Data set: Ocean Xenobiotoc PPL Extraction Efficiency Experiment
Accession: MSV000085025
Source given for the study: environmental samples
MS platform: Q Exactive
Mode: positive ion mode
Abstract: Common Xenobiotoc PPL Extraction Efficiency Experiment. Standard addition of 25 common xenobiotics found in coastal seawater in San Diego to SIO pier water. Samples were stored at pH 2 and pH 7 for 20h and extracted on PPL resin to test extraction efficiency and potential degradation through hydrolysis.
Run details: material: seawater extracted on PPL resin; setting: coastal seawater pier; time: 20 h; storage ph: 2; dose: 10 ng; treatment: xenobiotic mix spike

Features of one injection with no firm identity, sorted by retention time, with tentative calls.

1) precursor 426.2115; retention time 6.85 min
s > 50 %:
408.231 391.175 [C21H27O7+]
m 10–50 %:
409.189 345.170 [C20H25O5+] 373.164 331.154 [C19H23O5+] 363.180 [C20H27O6+] 377.161 359.148 327.159 [C20H23O4+] 313.143 [C19H21O4+] 285.148 [C18H21O3+] 299.164 [C19H23O3+] 373.202 317.175 [C19H25O4+] 349.165 [C19H25O6+] 119.086 [C9H11+] 105.070 [C8H9+] 109.065 [C7H9O+] 243.138 [C16H19O2+] 229.122 [C15H17O2+] 171.117 [C13H15+] 271.133 363.142 107.086 [C8H11+] 135.080 [C9H11O+] 215.107 [C14H15O2+] 157.101 [C12H13+] 303.159 [C18H23O4+] 161.096 [C11H13O+] 187.112 [C13H15O+] 133.101 289.144 [C17H21O4+] 317.139 [C18H21O5+] 426.216 [C21H32NO8+ precursor] 299.128 [C18H19O4+]
Best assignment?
Likely formula C21H28O8 ([M+NH4]+, ion C21H32NO8+). Estimated probability 0.95.

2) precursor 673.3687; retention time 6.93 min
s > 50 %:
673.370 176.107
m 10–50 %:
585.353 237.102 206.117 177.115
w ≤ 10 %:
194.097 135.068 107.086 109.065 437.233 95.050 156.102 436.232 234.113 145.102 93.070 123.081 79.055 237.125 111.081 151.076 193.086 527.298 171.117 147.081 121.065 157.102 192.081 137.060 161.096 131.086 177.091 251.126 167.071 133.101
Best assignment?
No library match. Candidate ion formulas, none certain: C36H53N2O10+ (score 0.21, explains 90%). By mass alone: 107.086 C8H11+.

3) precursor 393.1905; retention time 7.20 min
s > 50 %:
393.190 [C21H29O7+ precursor]
m 10–50 %:
375.179 329.175 [C20H25O4+] 357.169 315.159 [C19H23O4+] 331.225 107.086 [C8H11+] 269.154 [C18H21O2+] 297.149 [C19H21O3+] 133.101 173.096 [C12H13O+] 171.117 [C13H15+] 95.086 [C7H11+] 109.065 [C7H9O+] 119.086 [C9H11+] 157.102 [C12H13+] 145.101 [C11H13+] 93.070 [C7H9+] 105.070 [C8H9+] 123.081 [C8H11O+] 229.122 [C15H17O2+] 161.096 [C11H13O+] 135.080 [C9H11O+] 283.169 [C19H23O2+] 81.071 [C6H9+] 109.101 [C8H13+] 95.050 [C6H7O+] 241.123 [C16H17O2+] 255.137 187.112 [C13H15O+] 227.108 [C15H15O2+] 185.133 [C14H17+] 159.116 [C12H15+] 159.081 [C11H11O+] 311.164 [C20H23O3+] 283.133 [C18H19O3+]
Which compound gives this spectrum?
Likely formula C21H28O7 ([M+H]+, ion C21H29O7+). Estimated probability 0.87.

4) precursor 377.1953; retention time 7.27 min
s > 50 %:
377.196 [C21H29O6+ precursor] 359.148 137.060 [C8H9O2+] 81.070 [C6H9+] 331.154 [C19H23O5+]
m 10–50 %:
359.187 [C21H27O5+] 109.065 [C7H9O+] 203.070 [C12H11O3+] 205.086 [C12H13O3+] 107.049 [C7H7O+] 155.071 [C8H11O3+] 341.137 313.180 [C20H25O3+] 341.176 [C21H25O4+] 313.143 [C19H21O4+] 79.055 [C6H7+] 215.106 [C14H15O2+] 119.050 [C8H7O+] 329.138 171.117 [C13H15+] 119.086 [C9H11+] 85.065 [C5H9O+] 267.084 147.080 [C10H11O+] 145.101 [C11H13+] 173.096 [C12H13O+] 157.101 [C12H13+] 299.164 [C19H23O3+] 331.191 [C20H27O4+] 121.065 [C8H9O+] 271.133 [C17H19O3+] 347.148 135.081 [C9H11O+] 93.070 [C7H9+] 175.075 [C11H11O2+] 257.117
Best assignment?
Likely formula C21H28O6 ([M+H]+, ion C21H29O6+). Estimated probability 0.84.

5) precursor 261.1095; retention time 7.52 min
s > 50 %:
261.111 [C13H18NaO4+ precursor]
m 10–50 %:
133.101 179.107 [C11H15O2+] 243.139 161.096 [C11H13O+] 243.103 119.086 [C9H11+]
w ≤ 10 %:
215.143 145.101 [C11H13+] 201.127 201.091 [C13H13O2+] 159.117 [C12H15+] 105.070 [C8H9+] 107.086 [C8H11+] 147.117 [C11H15+] 173.096 [C12H13O+] 95.086 [C7H11+] 215.107 173.133 187.112 [C13H15O+] 157.101 [C12H13+] 211.133 131.086 [C10H11+] 93.070 [C7H9+] 159.080 [C11H11O+] 151.112 [C10H15O+] 95.050 [C6H7O+] 81.071 [C6H9+] 91.055 [C7H7+] 175.112 [C12H15O+] 187.148 109.101 [C8H13+] 121.101 171.116 197.133 219.138
Annotation?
Likely formula C13H18O4 ([M+Na]+, ion C13H18NaO4+). Estimated probability 0.89.

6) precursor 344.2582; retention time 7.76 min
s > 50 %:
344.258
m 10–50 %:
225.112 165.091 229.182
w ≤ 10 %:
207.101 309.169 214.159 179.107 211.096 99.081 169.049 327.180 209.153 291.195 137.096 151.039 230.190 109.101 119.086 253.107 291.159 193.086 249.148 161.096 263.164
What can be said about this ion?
Best ion formula, uncertain: C22H34NO2+.

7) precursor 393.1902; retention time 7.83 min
s > 50 %:
393.190 [C21H29O7+ precursor]
m 10–50 %:
375.182 [C21H27O6+] 315.161 157.101 [C12H13+] 145.101 [C11H13+] 109.065 [C7H9O+] 119.086 [C9H11+] 121.101 361.164 [C20H25O6+] 105.070 [C8H9+] 329.177 255.138 [C17H19O2+] 95.086 [C7H11+] 201.091 [C13H13O2+] 297.150 [C19H21O3+] 107.086 [C8H11+] 159.117 [C12H15+] 269.155 [C18H21O2+] 375.223 123.081 [C8H11O+] 199.112 [C14H15O+] 171.117 [C13H15+] 357.171 [C21H25O5+] 227.107 [C15H15O2+] 159.081 [C11H11O+] 185.096 [C13H13O+] 173.096 [C12H13O+] 343.156 161.096 [C11H13O+] 109.102 [C8H13+] 93.070 [C7H9+] 227.143 81.071 [C6H9+] 287.166 347.188 357.210
Identity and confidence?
Likely formula C21H28O7 ([M+H]+, ion C21H29O7+). Estimated probability 0.81.

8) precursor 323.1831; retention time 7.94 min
s > 50 %:
323.182 [C16H28NaO5+ precursor]
m 10–50 %:
305.174 [C16H26NaO4+]
w ≤ 10 %:
259.169 245.153 [C16H21O2+] 121.101 119.086 [C9H11+] 287.164 245.116 107.086 [C8H11+] 95.086 [C7H11+] 217.122 [C14H17O2+] 203.106 [C13H15O2+] 157.101 [C12H13+] 277.179 161.096 [C11H13O+] 171.117 [C13H15+] 231.102 159.117 [C12H15+] 145.101 [C11H13+] 133.101 135.080 [C9H11O+] 109.101 [C8H13+] 175.112 [C12H15O+] 93.070 [C7H9+] 263.127 105.070 [C8H9+] 189.091 123.080 [C8H11O+] 231.138 [C15H19O2+] 149.096 [C10H13O+] 263.163 [C14H24NaO3+] 109.065 [C7H9O+] 291.122 151.075 [C9H11O2+] 185.132 [C14H17+] 111.117 [C8H15+]
Identity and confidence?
Likely formula C16H28O5 ([M+Na]+, ion C16H28NaO5+). This ion alone may not settle the call. Estimated probability 0.84.

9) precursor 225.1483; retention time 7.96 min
s > 50 %:
207.157 225.148 [C13H21O3+ precursor]
m 10–50 %:
95.086 [C7H11+] 165.127 [C11H17O+] 147.117 [C11H15+] 165.110 207.138 [C13H19O2+] 165.091 [C10H13O2+] 81.070 [C6H9+] 119.086 [C9H11+] 193.122 [C12H17O2+] 121.101 105.070 [C8H9+] 109.101 [C8H13+] 183.138 [C11H19O2+] 107.086 [C8H11+] 123.081 [C8H11O+] 133.101 161.132 [C12H17+] 197.153 [C12H21O2+] 93.070 [C7H9+] 179.143 [C12H19O+] 97.065 [C6H9O+] 137.060 [C8H9O2+] 137.096 [C9H13O+] 149.096 [C10H13O+] 189.127 [C13H17O+] 91.055 [C7H7+]
w ≤ 10 %:
151.075 [C9H11O2+] 109.065 [C7H9O+] 175.112 [C12H15O+] 171.117 [C13H15+] 79.055 [C6H7+] 111.081 [C7H11O+] 125.060 [C7H9O2+] 179.106 [C11H15O2+]
Best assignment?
Likely formula C13H20O3 ([M+H]+, ion C13H21O3+). Estimated probability 0.77.

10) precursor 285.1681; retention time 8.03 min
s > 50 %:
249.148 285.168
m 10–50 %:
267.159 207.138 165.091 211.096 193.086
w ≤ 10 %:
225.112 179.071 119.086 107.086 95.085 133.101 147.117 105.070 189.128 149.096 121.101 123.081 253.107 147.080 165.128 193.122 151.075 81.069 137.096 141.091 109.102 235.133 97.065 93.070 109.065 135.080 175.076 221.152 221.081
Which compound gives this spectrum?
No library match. No confident formula. Precursor loses H2O to 267.159, 2 H2O to 249.148. By mass alone: 165.128 C11H17O+, 147.117 C11H15+, 123.081 C8H11O+, 119.086 C9H11+, 107.086 C8H11+, 105.070 C8H9+.

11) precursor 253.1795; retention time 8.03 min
s > 50 %:
253.180 [C15H25O3+ precursor]
m 10–50 %:
225.185 [C14H25O2+] 133.101 81.070 [C6H9+] 95.086 [C7H11+] 93.070 [C7H9+] 119.086 [C9H11+] 107.086 [C8H11+] 169.086 [C9H13O3+] 193.122 [C12H17O2+] 121.101 235.133 175.112 [C12H15O+] 147.117 [C11H15+]
w ≤ 10 %:
211.169 [C13H23O2+] 105.070 [C8H9+] 109.101 [C8H13+] 175.148 [C13H19+] 123.081 [C8H11O+] 235.170 [C15H23O2+] 123.117 [C9H15+] 135.117 [C10H15+] 221.117 151.075 [C9H11O2+] 193.086 111.081 [C7H11O+] 91.055 [C7H7+] 207.138 [C13H19O2+] 159.117 [C12H15+] 79.055 [C6H7+] 109.065 [C7H9O+] 151.112 [C10H15O+] 161.096 179.071 125.060 [C7H9O2+] 97.065 [C6H9O+]
Which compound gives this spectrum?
Composition C15H25O3+; not identified further. A better scan would help confirm this. Estimated probability 0.98.

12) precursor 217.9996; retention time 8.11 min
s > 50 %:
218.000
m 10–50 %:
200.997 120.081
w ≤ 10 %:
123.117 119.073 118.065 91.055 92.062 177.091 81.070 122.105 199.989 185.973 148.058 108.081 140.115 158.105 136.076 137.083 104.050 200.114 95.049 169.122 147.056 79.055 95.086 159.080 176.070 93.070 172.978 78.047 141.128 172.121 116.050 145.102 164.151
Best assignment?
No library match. No confident formula.

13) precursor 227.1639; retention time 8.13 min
s > 50 %:
167.107 [C10H15O2+] 133.101 173.132 [C13H17+] 209.153 [C13H21O2+]
m 10–50 %:
139.112 [C9H15O+] 121.101 107.086 [C8H11+] 191.143 [C13H19O+] 149.096 [C10H13O+] 131.086 [C10H11+] 97.065 [C6H9O+] 81.070 [C6H9+] 93.070 [C7H9+] 125.096 [C8H13O+] 95.086 [C7H11+] 91.055 [C7H7+] 163.148 [C12H19+] 149.132 [C11H17+] 195.101 111.081 [C7H11O+] 213.112
w ≤ 10 %:
79.055 [C6H7+] 105.070 [C8H9+] 111.044 [C6H7O2+] 145.101 [C11H13+] 83.050 [C5H7O+] 177.091 227.163 [C13H23O3+ precursor] 147.117 [C11H15+] 109.065 [C7H9O+] 83.086 [C6H11+] 117.070 [C9H9+] 109.101 [C8H13+] 167.143 [C11H19O+] 151.112 [C10H15O+] 127.075 [C7H11O2+]
Best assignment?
Likely formula C13H22O3 ([M+H]+, ion C13H23O3+). Estimated probability 0.89.

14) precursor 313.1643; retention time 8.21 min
s > 50 %:
123.081 [C8H11O+] 193.086 [C11H13O3+] 211.096 277.180 165.091 [C10H13O2+]
m 10–50 %:
149.096 [C10H13O+] 95.086 [C7H11+] 259.169 249.185 119.086 [C9H11+] 169.086 [C9H13O3+] 121.101 151.075 [C9H11O2+] 109.101 [C8H13+] 147.117 [C11H15+] 107.086 [C8H11+] 93.070 [C7H9+] 231.174 133.101 81.070 [C6H9+] 109.065 [C7H9O+] 235.132 105.070 [C8H9+] 203.106 [C13H15O2+] 147.080 [C10H11O+] 175.112 [C12H15O+] 239.089 157.101 [C12H13+] 137.096 [C9H13O+] 231.138 [C15H19O2+] 161.096 [C11H13O+] 171.116 [C13H15+] 185.132 [C14H17+] 145.101 [C11H13+] 131.086 [C10H11+] 135.080 [C9H11O+]
What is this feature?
Likely formula C16H24O6 ([M+H]+, ion C16H25O6+). Estimated probability 0.81.

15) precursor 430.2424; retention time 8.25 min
s > 50 %:
96.081 112.076
m 10–50 %:
95.050 [C6H7O+] 109.065 [C7H9O+] 93.070 [C7H9+] 107.086 [C8H11+] 81.034 [C5H5O+] 121.065 [C8H9O+] 121.101 124.076 109.101 [C8H13+]
w ≤ 10 %:
81.070 [C6H9+] 119.086 [C9H11+] 95.086 [C7H11+] 126.091 91.055 [C7H7+] 94.066 145.101 [C11H13+] 79.055 [C6H7+] 133.101 105.070 [C8H9+] 147.117 [C11H15+] 81.058 135.080 [C9H11O+] 267.195 [C16H27O3+] 159.117 [C12H15+] 108.081 135.117 [C10H15+] 131.086 [C10H11+] 97.065 [C6H9O+] 412.286 336.253 123.081 [C8H11O+] 149.096 [C10H13O+] 157.101 [C12H13+] 394.274
What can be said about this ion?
Best ion formula, uncertain: C21H36NO8+. The call may need more than this one scan. Estimated probability 0.52.

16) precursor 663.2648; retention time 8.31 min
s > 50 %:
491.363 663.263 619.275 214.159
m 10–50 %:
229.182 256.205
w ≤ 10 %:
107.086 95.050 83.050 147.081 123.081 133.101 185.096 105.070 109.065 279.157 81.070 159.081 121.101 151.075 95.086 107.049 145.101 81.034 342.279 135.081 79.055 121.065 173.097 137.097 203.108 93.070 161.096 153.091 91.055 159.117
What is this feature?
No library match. No confident formula. By mass alone: 123.081 C8H11O+, 109.065 C7H9O+, 107.086 C8H11+, 107.049 C7H7O+, 105.070 C8H9+, 95.086 C7H11+, 95.050 C6H7O+, 83.050 C5H7O+, 81.070 C6H9+.
